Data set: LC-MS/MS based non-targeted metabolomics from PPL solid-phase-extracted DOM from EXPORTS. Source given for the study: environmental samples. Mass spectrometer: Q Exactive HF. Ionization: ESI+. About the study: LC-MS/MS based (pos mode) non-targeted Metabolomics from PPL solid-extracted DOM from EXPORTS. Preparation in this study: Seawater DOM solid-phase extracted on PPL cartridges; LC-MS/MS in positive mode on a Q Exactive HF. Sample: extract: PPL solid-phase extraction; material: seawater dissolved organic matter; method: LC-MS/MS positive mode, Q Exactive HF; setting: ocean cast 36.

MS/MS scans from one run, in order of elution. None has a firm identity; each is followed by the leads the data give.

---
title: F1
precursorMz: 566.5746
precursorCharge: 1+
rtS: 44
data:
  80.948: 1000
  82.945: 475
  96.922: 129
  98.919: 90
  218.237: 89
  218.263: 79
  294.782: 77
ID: Likely inorganic or metal-containing ion.

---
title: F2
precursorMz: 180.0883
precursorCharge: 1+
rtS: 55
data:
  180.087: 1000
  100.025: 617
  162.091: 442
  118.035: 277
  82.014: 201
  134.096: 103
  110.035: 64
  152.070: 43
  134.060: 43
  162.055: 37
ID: Ion formula probably C7H10N5O+. The call may need more than this one scan.
Candidates for C7H9N5O [M+H]+, with the chance of each: CN(C)c1nc2nc[nH]c2c(=O)[nH]1 (26%) | something else (74%)
Peaks: 180.087 precursor | 110.035 C4H4N3O+ (loss of C3H6N2)

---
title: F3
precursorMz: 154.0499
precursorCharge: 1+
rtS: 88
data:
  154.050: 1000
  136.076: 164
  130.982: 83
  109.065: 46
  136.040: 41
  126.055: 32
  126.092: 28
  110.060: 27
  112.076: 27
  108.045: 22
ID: Ion C7H8NO3+, likely [M+H]+ of C7H7NO3; structure open.

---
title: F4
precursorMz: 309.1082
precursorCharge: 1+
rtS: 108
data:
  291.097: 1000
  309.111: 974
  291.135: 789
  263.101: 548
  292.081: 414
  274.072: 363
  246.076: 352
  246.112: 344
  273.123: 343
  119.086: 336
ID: Ion formula probably C14H17N2O6+.

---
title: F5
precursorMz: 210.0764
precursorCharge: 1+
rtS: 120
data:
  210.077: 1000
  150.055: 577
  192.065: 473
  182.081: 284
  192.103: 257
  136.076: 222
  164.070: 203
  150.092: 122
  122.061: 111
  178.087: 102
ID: Ion C10H12NO4+, likely [M+H]+ of C10H11NO4; structure open.
Peaks: 210.077 precursor | 192.065 C10H10NO3+ (loss of H2O) | 182.081 C9H12NO3+ (loss of CO) | 150.055 C8H8NO2+ (loss of C2H4O2) | 136.076 C8H10NO+ (loss of C2H2O3) | 122.061 C7H8NO+ (loss of C3H4O3)

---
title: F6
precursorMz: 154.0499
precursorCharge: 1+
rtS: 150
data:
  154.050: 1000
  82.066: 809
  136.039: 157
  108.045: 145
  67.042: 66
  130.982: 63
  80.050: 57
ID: Ion C7H8NO3+, likely [M+H]+ of C7H7NO3; structure open. Likely class: Pyrroles.
Peaks: 154.050 precursor | 136.039 C7H6NO2+ (loss of H2O) | 108.045 C6H6NO+ (loss of CH2O2) | 82.066 C5H8N+ (loss of C2O3) | 80.050 C5H6N+ (loss of C2H2O3)

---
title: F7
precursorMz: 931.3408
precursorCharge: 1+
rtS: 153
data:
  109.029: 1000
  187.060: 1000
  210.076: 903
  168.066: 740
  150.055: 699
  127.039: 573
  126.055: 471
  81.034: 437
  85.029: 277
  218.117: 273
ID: Fragments with one fitting formula: 168.066 C8H10NO3+, 150.055 C8H8NO2+, 127.039 C6H7O3+, 126.055 C6H8NO2+, 109.029 C6H5O2+, 85.029 C4H5O2+, 81.034 C5H5O+.

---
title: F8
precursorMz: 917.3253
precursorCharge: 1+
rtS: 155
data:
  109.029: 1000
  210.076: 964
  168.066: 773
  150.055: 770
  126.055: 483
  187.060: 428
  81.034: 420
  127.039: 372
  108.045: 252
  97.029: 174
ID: Ion C36H57N2O25+, likely [M+H]+ of C36H56N2O25; structure open.
Peaks: 210.076 C10H12NO4+ | 187.060 C8H11O5+ | 168.066 C8H10NO3+ | 150.055 C8H8NO2+ | 127.039 C6H7O3+ | 126.055 C6H8NO2+ | 109.029 C6H5O2+ | 108.045 C6H6NO+ | 97.029 C5H5O2+ | 81.034 C5H5O+

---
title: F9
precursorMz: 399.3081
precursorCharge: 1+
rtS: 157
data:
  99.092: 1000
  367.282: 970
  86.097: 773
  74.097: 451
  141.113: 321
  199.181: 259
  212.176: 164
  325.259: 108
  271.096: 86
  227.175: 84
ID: Fragments with one fitting formula: 99.092 C5H11N2+, 86.097 C5H12N+, 74.097 C4H12N+. Possible markers: 86.097 (leucine or isoleucine immonium).

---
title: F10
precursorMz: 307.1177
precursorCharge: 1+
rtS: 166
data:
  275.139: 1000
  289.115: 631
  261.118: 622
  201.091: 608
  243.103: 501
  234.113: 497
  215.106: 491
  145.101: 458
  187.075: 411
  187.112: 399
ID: Mass differences fit CH2O2 + H2O to 243.103. Fragments with one fitting formula: 145.101 C11H13+.

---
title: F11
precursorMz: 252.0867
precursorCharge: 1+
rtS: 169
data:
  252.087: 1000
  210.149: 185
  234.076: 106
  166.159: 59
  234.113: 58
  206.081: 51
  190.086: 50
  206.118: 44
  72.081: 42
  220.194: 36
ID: Ion formula probably C12H14NO5+.

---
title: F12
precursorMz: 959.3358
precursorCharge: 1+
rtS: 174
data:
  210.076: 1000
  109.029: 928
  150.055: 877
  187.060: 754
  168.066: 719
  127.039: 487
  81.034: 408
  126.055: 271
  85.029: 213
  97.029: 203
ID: Fragments with one fitting formula: 168.066 C8H10NO3+, 150.055 C8H8NO2+, 127.039 C6H7O3+, 126.055 C6H8NO2+, 109.029 C6H5O2+, 97.029 C5H5O2+, 85.029 C4H5O2+, 81.034 C5H5O+.

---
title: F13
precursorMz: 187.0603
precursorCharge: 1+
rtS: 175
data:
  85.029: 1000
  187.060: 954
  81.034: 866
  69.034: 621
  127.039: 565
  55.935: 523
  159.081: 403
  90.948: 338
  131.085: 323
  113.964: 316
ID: Ion formula probably C8H11O5+.

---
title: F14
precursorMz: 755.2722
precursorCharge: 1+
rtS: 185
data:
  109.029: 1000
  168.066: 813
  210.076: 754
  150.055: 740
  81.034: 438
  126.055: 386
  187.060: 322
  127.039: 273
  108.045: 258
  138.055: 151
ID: Ion formula probably C30H47N2O20+.
Peaks: 210.076 C10H12NO4+ | 187.060 C8H11O5+ | 168.066 C8H10NO3+ | 150.055 C8H8NO2+ | 138.055 C7H8NO2+ | 127.039 C6H7O3+ | 126.055 C6H8NO2+ | 109.029 C6H5O2+ | 108.045 C6H6NO+ | 81.034 C5H5O+

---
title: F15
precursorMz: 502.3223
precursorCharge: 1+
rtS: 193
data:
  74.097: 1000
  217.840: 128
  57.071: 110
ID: Fragments with one fitting formula: 74.097 C4H12N+. Formula candidates: C22H48NO11+ (49% of fragment height).
